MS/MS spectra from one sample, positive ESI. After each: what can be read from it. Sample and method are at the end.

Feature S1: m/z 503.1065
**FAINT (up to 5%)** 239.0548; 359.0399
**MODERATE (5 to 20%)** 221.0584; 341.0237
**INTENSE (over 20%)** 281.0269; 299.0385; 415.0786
Likely siloxane background ion. This scan alone may not settle the call. Estimated probability 0.93. Observed at 55.6 min.

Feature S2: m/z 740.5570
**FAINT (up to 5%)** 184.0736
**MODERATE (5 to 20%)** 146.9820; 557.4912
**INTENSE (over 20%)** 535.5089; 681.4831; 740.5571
Neutral losses: C3H9N to 681.4831. Fragment formulas: 681.4831 C37H71NaO7P+, 535.5089 C35H67O3+, 146.9820 C2H5NaO4P+. A weak lead: PC O-32:1, C40H80NO7P, [M+Na]+. Estimated probability 0.55. Observed at 55.0 min.

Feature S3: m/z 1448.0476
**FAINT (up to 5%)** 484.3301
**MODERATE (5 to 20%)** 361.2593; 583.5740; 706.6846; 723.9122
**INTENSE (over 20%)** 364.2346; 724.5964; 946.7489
Best ion formula, uncertain: C82H149N2O14P2+. Another ion of the same compound would help confirm this. Much of the strong signal is not assigned to this ion. Observed at 55.3 min.

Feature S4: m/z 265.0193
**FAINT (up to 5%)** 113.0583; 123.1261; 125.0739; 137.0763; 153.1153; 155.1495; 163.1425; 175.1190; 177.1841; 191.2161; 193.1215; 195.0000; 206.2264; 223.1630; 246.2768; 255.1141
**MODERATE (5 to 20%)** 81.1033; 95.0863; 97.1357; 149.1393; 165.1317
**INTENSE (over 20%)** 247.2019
Likely inorganic or metal-containing ion. This scan alone may not settle the call. Estimated probability 0.78. Observed at 55.6 min.

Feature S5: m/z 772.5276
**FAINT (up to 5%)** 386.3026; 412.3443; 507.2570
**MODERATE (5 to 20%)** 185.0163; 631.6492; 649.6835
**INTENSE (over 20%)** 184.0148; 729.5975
Best ion formula, uncertain: C43H76NNaO7P+. This scan alone may not settle the call. Much of the strong signal is not assigned to this ion. Observed at 55.8 min.

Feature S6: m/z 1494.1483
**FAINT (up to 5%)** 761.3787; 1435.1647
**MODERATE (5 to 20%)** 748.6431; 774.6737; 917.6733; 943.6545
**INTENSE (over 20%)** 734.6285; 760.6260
Best ion formula, uncertain: C80H164N2NaO16P2+. Another ion of the same compound would help confirm this. Much of the strong signal is not assigned to this ion. Observed at 55.2 min.

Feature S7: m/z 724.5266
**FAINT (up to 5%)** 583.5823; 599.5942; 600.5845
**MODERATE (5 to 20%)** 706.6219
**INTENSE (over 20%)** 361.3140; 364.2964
Best ion formula, uncertain: C41H75NO7P+. This scan alone may not settle the call. Estimated probability 0.79. Observed at 56.0 min.

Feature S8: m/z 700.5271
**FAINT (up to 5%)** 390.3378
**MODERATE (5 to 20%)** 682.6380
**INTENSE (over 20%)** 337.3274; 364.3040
Best ion formula, uncertain: C39H75NO7P+. This scan alone may not settle the call. Observed at 55.6 min.

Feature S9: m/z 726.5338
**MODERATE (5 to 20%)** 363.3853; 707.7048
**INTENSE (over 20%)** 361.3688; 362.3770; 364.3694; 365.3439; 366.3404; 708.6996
Best ion formula, uncertain: C41H75NO7P+. The selected precursor is its M+2 isotope peak. Estimated probability 0.63. Observed at 55.3 min.

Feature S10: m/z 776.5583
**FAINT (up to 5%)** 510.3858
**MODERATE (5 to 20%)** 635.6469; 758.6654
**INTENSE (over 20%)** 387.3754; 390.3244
Best ion formula, uncertain: C45H79NO7P+. This scan alone may not settle the call. Estimated probability 0.67. Observed at 56.0 min.

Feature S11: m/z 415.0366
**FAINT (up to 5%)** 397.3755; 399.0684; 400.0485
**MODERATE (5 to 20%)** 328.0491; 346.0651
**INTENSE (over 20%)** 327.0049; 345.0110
Likely inorganic or metal-containing ion. This scan alone may not settle the call. Estimated probability 0.78. Observed at 55.5 min.

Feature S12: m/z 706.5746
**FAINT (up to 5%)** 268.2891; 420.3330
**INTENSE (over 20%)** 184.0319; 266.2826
Best ion formula, uncertain: C39H81NO7P+. This scan alone may not settle the call. Observed at 55.5 min.

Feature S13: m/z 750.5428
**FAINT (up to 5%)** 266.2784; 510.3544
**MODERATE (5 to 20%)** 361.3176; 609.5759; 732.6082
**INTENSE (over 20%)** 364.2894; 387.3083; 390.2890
A weak lead: PE 38:4, C43H78NO8P, [M+H-H2O]+. This scan alone may not settle the call. Estimated probability 0.66. Observed at 55.7 min.

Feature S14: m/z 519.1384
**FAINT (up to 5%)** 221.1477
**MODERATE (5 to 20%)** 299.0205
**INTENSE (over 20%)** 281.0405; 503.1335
Likely siloxane background ion. This scan alone may not settle the call. Estimated probability 0.93. Observed at 55.6 min.

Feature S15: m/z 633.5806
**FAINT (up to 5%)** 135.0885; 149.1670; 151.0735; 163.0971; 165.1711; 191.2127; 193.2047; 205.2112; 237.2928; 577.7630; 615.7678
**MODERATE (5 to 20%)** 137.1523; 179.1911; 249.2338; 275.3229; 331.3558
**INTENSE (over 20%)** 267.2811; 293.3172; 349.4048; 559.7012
Best ion formula, uncertain: C41H77O4+. This scan alone may not settle the call. Observed at 55.5 min.

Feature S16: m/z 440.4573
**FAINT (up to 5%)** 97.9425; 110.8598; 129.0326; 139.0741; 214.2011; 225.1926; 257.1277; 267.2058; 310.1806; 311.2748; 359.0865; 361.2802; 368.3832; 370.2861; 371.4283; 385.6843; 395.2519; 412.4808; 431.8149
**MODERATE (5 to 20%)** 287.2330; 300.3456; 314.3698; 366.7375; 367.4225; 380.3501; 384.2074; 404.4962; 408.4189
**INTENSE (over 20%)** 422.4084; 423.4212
Best ion formula, uncertain: C27H58N3O+. This scan alone may not settle the call. Much of the strong signal is not assigned to this ion. Observed at 55.0 min.

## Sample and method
Source: Homo sapiens
MS platform: LTQ Orbitrap Velos
Material: Calu-3 2B4 cells
Method: lipidomics, positive mode
Treatment: MERS-CoV delta4b mutant infection
Time: 7 hours
Title: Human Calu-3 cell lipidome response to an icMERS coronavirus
